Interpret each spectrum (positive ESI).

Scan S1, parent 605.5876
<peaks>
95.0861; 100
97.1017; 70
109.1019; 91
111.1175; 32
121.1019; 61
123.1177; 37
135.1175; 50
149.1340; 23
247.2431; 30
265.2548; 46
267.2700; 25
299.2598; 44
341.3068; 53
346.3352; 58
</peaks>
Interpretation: Likely inorganic or metal-containing ion. A better scan would help confirm this. It comes off at 1369 s.

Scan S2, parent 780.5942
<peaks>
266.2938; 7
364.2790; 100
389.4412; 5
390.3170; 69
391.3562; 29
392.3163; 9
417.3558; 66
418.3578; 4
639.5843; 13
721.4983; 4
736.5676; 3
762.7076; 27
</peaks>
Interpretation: Ion formula probably C45H83NO7P+. A better scan would help confirm this. It comes off at 1363 s.
Peak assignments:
390.3170 C28H40N+

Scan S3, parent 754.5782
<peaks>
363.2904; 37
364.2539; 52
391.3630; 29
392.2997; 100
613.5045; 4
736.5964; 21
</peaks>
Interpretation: Ion formula C43H81NO7P+; adduct and structure open. A better scan would help confirm this. It comes off at 1364 s.

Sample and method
Species: Homo sapiens
Mass spectrometer: LTQ Orbitrap Velos
Material: cells
Treatment: viral protein orf7b plasmid
Strain: HEK293T
Time: 48 h
Study: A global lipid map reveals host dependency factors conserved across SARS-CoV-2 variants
